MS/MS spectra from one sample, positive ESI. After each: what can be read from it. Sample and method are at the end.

add_spectrum(spectrum=1, precursor=341.1592, z="1+", mass_to_charge=np.array([107.0490,133.0645,161.0603,167.0704,193.0865,207.1018,224.9389,240.1123,268.1075,296.1386,297.1425,324.1345,325.1371,341.1586]), rel_int=np.array([11,3,4,8,8,4,3,4,3,100,11,63,8,3]), label=["C7H7O+","","","C9H11O3+ (C9H10N4 lost)","C11H13O3+ (C7H8N4 lost)","","","C14H14N3O+ (C4H7NO2 lost)","","C17H18N3O2+ (CH3NO lost)","","C18H18N3O3+ (NH3 lost)","","C18H21N4O3+ (precursor)"])
Annotation: C18H21N4O3+; most likely C18H20N4O3 as [M+H]+. No structure assigned. (p = 0.78). It comes off at 4.2 min.
Possible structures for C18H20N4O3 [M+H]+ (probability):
  aurantiomide C, CC(C)C=C1NC(=O)C(CCC(N)=O)n2c1nc1ccccc1c2=O (0.18)
  not listed (0.82)

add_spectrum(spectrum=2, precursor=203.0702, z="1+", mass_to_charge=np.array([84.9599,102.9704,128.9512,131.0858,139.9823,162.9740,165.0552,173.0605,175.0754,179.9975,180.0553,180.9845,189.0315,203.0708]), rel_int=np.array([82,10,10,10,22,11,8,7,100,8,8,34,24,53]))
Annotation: Composition C12H11O3+; not identified further. Possibly formed in the source. Some main peaks are unassigned, so the spectrum may be mixed. It comes off at 4.4 min.

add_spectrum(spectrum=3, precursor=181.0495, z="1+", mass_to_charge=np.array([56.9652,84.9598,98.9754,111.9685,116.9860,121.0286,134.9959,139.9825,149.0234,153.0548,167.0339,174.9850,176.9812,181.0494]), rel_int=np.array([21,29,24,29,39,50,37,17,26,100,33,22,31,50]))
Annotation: Composition C9H9O4+; not identified further. Some main peaks are unassigned, so the spectrum may be mixed. It comes off at 4.6 min.

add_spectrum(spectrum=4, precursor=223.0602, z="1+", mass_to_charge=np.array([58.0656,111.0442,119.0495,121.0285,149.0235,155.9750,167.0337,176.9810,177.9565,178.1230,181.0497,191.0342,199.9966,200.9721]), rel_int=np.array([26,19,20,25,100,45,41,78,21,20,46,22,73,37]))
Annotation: Composition C11H11O5+; not identified further. It comes off at 4.6 min.

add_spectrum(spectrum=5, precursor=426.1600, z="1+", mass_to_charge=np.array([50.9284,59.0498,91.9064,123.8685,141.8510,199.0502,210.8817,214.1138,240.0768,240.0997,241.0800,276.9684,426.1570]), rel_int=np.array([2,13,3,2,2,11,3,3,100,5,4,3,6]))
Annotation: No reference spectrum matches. No formula scored well. Fragments with one fitting formula: 59.0498 C3H7O+. It comes off at 5.0 min.

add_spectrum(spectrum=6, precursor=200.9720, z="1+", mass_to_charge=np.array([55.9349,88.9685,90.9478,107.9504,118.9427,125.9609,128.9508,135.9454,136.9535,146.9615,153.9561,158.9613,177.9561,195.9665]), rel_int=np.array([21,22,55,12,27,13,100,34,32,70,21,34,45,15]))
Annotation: Likely inorganic or metal-containing ion. (p = 0.80). It comes off at 5.2 min.

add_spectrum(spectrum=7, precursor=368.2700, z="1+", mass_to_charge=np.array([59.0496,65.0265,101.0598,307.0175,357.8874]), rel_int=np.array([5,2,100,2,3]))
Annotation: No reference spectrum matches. No formula scored well. Fragments with one fitting formula: 101.0598 C5H9O2+, 59.0496 C3H7O+. It comes off at 5.2 min.

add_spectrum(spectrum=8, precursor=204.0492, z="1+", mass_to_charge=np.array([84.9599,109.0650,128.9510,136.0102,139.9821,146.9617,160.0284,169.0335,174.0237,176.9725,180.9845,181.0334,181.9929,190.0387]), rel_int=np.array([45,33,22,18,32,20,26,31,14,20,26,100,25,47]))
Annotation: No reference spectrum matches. No formula scored well. It comes off at 5.4 min.

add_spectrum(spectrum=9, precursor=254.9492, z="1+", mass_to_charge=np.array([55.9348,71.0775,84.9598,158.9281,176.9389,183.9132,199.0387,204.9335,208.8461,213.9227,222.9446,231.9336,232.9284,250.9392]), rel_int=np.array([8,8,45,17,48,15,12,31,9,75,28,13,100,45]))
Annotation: Likely inorganic or metal-containing ion. (p = 0.80). It comes off at 5.6 min.

add_spectrum(spectrum=10, precursor=483.2561, z="1+", mass_to_charge=np.array([87.9425,115.0110,156.0848,225.1105,281.1376,464.0233,483.2553]), rel_int=np.array([6,6,7,40,11,7,100]), label=["","","","C10H18NaO4+","C15H21O5+","","C23H40NaO9+ (precursor)"])
Annotation: C23H40NaO9+; most likely C23H40O9 as [M+Na]+. No structure assigned. This scan alone may not settle the call. (p = 0.88). It comes off at 5.7 min.

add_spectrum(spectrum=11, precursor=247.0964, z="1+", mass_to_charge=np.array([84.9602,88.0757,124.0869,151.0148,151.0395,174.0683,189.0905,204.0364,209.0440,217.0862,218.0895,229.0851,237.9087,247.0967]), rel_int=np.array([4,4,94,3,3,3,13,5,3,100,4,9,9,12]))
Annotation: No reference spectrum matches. No formula scored well. Losses from the precursor: CH2O to 217.0862. Fragments with one fitting formula: 124.0869 C6H10N3+. It comes off at 5.8 min.

add_spectrum(spectrum=12, precursor=385.1644, z="1+", mass_to_charge=np.array([59.0497,81.0700,93.0698,107.0856,135.1169,151.0757,163.0762,189.0912,204.0304,217.0862,232.9282,299.1270,337.1464,367.1520]), rel_int=np.array([28,12,10,10,10,43,9,10,7,100,11,8,9,8]), label=["C3H7O+","C6H9+","C7H9+","C8H11+","C10H15+","C9H11O2+","C10H11O2+","C12H13O2+ (C10H12O4 lost)","","C13H13O3+ (C9H12O3 lost)","","C18H19O4+ (C4H6O2 lost)","",""])
Annotation: Tentative composition C22H25O6+. (p = 0.66). It comes off at 5.8 min.

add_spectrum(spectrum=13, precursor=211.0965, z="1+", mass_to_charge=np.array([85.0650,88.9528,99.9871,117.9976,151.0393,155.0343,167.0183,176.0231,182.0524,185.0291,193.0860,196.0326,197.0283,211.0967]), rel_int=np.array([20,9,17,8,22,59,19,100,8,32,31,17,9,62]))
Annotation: C11H15O4+; most likely C11H14O4 as [M+H]+. No structure assigned. It comes off at 5.9 min.

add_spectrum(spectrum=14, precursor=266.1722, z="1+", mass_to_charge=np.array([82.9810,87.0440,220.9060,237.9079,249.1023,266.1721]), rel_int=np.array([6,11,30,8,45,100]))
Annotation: Composition C13H25NNaO3+; not identified further. This ion alone may not settle the call. It comes off at 5.9 min.

add_spectrum(spectrum=15, precursor=500.3797, z="1+", mass_to_charge=np.array([57.0341,59.0496,61.8848,79.8814,114.1305,117.0910,175.1334,198.2545,204.0697,233.1762,365.2074]), rel_int=np.array([3,100,3,2,3,34,15,3,3,5,3]), label=["","C3H7O+","","","","C6H13O2+","C9H19O3+","","","",""])
Annotation: [M+NH4]+ of C24H50O9, probably PPG (8), CC(O)COC(C)COC(C)COC(C)COC(C)COC(C)COC(C)COC(C)CO. (p = 0.72). It comes off at 6.0 min.
Possible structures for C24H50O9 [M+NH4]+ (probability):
  PPG (8), CC(O)COC(C)COC(C)COC(C)COC(C)COC(C)COC(C)COC(C)CO (0.72)
  CC(O)COC(C)COC(C)COC(C)COCC(C)OCC(C)OCC(C)OCC(C)O (0.06)
  not listed (0.22)

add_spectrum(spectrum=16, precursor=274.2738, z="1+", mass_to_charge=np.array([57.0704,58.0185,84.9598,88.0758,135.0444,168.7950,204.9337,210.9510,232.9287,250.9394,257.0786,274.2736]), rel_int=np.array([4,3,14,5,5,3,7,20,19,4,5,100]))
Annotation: Tentative composition C16H36NO2+. It comes off at 6.0 min.

add_spectrum(spectrum=17, precursor=339.1227, z="1+", mass_to_charge=np.array([131.8679,214.0609,260.0005,273.2018,275.0687,276.0774,285.0233,292.0735,293.0314,297.0724,307.0956,308.0977,315.8850,321.0742]), rel_int=np.array([6,6,6,6,10,9,6,69,12,6,100,8,29,35]), label=["","","","","","","","C18H12O4+•","","","C19H15O4+ (CH4O lost)","","",""])
Annotation: [M+H]+ of C20H18O5; a weak lead is Terphenyllin, COc1cc(-c2ccc(O)cc2)c(OC)c(O)c1-c1ccc(O)cc1 or something close to it. (p = 0.56). It comes off at 6.2 min.
Possible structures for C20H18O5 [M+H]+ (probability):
  Terphenyllin, COc1cc(-c2ccc(O)cc2)c(OC)c(O)c1-c1ccc(O)cc1 (0.19)
  not listed (0.81)

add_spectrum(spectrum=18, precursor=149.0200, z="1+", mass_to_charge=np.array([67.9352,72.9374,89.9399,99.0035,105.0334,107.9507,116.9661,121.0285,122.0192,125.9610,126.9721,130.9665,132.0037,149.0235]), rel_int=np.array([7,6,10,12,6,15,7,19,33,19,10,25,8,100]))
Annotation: Likely inorganic or metal-containing ion. (p = 0.80). It comes off at 6.3 min.

add_spectrum(spectrum=19, precursor=454.1736, z="1+", mass_to_charge=np.array([67.9474,84.9761,144.9127,149.0605,153.0547,154.0588,185.0323,202.9396,203.1077,204.1099,213.0264,239.0785,258.0932,454.1739]), rel_int=np.array([1,1,1,2,11,2,2,1,2,2,3,2,1,100]), label=["","","","C9H9O2+","C8H9O3+","","C8H6N2NaO2+","","C13H15O2+","C9H15N3NaO+","C9H6N2NaO3+","C12H12N2NaO2+","","C25H25N3NaO4+ (precursor)"])
Annotation: [M+Na]+ of C25H25N3O4; best candidate, uncertain: Asterrelenin, C=CC(C)(C)C12CC3(O)C(=O)Nc4ccccc4C(=O)N3C1N(C(C)=O)c1ccccc12. This ion alone may not settle the call. (p = 0.57). It comes off at 6.3 min.

add_spectrum(spectrum=20, precursor=221.1537, z="1+", mass_to_charge=np.array([90.9768,95.0856,107.0856,109.1012,111.0803,119.0855,121.1009,123.0805,147.1169,161.1326,174.9845,175.1486,203.1430,203.1796]), rel_int=np.array([100,27,24,25,40,32,30,33,23,26,30,49,28,51]), label=["","C7H11+ (C7H10O2 lost)","C8H11+ (C6H10O2 lost)","C8H13+ (C6H8O2 lost)","C7H11O+ (C7H10O lost)","C9H11+ (C5H10O2 lost)","C9H13+ (C5H8O2 lost)","C8H11O+ (C6H10O lost)","C11H15+ (C3H6O2 lost)","C12H17+ (C2H4O2 lost)","","C13H19+ (CH2O2 lost)","C14H19O+ (H2O lost)",""])
Annotation: Composition C14H21O2+; not identified further. (p = 0.99). It comes off at 6.3 min.

add_spectrum(spectrum=21, precursor=422.2200, z="1+", mass_to_charge=np.array([123.0442,149.0595,153.0547,163.0756,173.0952,187.1128,205.1234,212.8695,240.1700,329.1188,331.1531,345.1700,346.1761,359.0451]), rel_int=np.array([37,3,100,10,3,4,4,3,3,3,3,35,5,3]), label=["C7H7O2+","","C8H9O3+","C10H11O2+","","C13H15O+","","","","","","C20H25O5+ (C2H7NO2 lost)","",""])
Annotation: [M+NH4]+ of C22H28O7; probably COc1cc(CCC(CCCCc2ccc(O)c(O)c2)OC(C)=O)cc(O)c1O or a near isomer. (p = 0.77). It comes off at 6.4 min.
Possible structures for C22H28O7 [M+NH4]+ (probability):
  COc1cc(CCC(CCCCc2ccc(O)c(O)c2)OC(C)=O)cc(O)c1O (0.39)
  not listed (0.61)

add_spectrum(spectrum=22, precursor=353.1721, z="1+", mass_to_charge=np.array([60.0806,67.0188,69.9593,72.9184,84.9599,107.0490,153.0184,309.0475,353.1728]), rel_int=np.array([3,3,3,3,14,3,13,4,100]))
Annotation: Composition C20H26NaO4+; not identified further. This ion alone may not settle the call. It comes off at 6.7 min.

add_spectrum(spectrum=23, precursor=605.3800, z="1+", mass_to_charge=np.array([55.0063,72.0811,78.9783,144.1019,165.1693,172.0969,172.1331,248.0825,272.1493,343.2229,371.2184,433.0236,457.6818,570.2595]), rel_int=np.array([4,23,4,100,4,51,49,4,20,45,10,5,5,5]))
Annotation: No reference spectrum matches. Formula candidates: C33H53N2O8+ 0.49. Fragments with one fitting formula: 172.0969 C8H14NO3+, 144.1019 C7H14NO2+, 72.0811 C4H10N+. It comes off at 7.0 min.

add_spectrum(spectrum=24, precursor=338.1858, z="1+", mass_to_charge=np.array([134.0601,174.0926,286.8277,315.8857,329.1602]), rel_int=np.array([100,25,4,8,4]), label=["C8H8NO+","","","",""])
Annotation: C20H24N3O2+; most likely C20H23N3O2 as [M+H]+. No structure assigned. (p = 0.80). It comes off at 7.4 min.

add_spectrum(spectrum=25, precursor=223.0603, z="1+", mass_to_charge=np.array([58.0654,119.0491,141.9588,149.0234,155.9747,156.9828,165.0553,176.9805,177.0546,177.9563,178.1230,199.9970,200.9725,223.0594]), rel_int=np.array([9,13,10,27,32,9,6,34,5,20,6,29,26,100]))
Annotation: Tentative composition C11H11O5+. The call may need more than this one scan. It comes off at 7.6 min.

add_spectrum(spectrum=26, precursor=259.0960, z="1+", mass_to_charge=np.array([55.0548,83.0860,91.0544,97.1011,105.0699,133.0650,155.0333,163.0755,165.0547,175.0757,189.0911,240.2692,241.2726,259.0965]), rel_int=np.array([6,3,63,4,100,6,4,4,6,6,6,15,5,14]), label=["C4H7+","","C7H7+ benzyl/tropylium","","C8H9+ (piece *CCc1ccccc1)","C9H9O+ (piece *C(=O)CCc1ccccc1)","","C10H11O2+ (C5H4O2 lost)","C9H9O3+ (C6H6O lost)","C11H11O2+ (C4H4O2 lost)","C12H13O2+ (C3H2O2 lost)","","","C15H15O4+ (precursor)"])
Annotation: [M+H]+ of C15H14O4, probably 2',4',6'-Trihydroxydihydrochalcone, O=C(CCc1ccccc1)c1c(O)cc(O)cc1O. (p = 0.76). It comes off at 7.6 min.
Possible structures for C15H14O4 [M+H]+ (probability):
  2',4',6'-Trihydroxydihydrochalcone, O=C(CCc1ccccc1)c1c(O)cc(O)cc1O (0.76)
  O=C(C=C1C=C(O)C=C(O)O1)CCc1ccccc1 (in silico) (0.03)
  not listed (0.21)

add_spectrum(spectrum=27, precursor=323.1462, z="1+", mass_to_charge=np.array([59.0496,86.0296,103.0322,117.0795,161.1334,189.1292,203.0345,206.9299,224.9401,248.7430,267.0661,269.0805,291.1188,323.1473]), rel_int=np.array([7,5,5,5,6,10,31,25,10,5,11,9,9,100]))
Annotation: Tentative composition C15H24NaO6+. This scan alone may not settle the call. It comes off at 7.6 min.

add_spectrum(spectrum=28, precursor=312.2162, z="1+", mass_to_charge=np.array([63.0645,84.0611,84.9597,137.0598,141.1281,145.0646,177.0911,179.0709,258.7869,288.9261]), rel_int=np.array([3,3,3,100,5,6,75,6,4,15]), label=["","","","C8H9O2+ (C9H21NO2 lost)","C9H17O+ (C8H13NO3 lost)","C10H9O+ (C7H21NO3 lost)","","","",""])
Annotation: [M+NH4]+ of C17H26O4; best candidate, uncertain: 6-Gingerol, CCCCCC(O)CC(=O)CCc1ccc(O)c(OC)c1. Class: Phenols. (p = 0.53). It comes off at 7.7 min.
Possible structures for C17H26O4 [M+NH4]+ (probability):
  6-Gingerol, CCCCCC(O)CC(=O)CCc1ccc(O)c(OC)c1 (0.63)
  4-hydroxy-3-[(4-hydroxy-3-methoxyphenyl)methyl]nonan-2-one, CCCCCC(O)C(Cc1ccc(O)c(OC)c1)C(C)=O (0.05)
  not listed (0.32)

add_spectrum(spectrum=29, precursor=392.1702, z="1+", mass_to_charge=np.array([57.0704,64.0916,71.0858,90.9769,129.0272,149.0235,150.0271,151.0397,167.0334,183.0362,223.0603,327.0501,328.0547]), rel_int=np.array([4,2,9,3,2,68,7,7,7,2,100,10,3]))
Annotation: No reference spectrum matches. Formula candidates: C20H26NO7+ 0.86. If right, neutral C20H22O7, [M+NH4]+. Assuming C20H26NO7+: fragments: 223.0603 C11H11O5+, 167.0334 C8H7O4+, 151.0397 C8H7O3+, 149.0235 C8H5O3+, 71.0858 C5H11+, 57.0704 C4H9+. It comes off at 7.7 min.

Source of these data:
Instrument: Q-Exactive plus
Run details: run type: standard; dose: concentration level 2; material: NIH standard mixture; method: MS1 resolution 35K, TOP4
Title: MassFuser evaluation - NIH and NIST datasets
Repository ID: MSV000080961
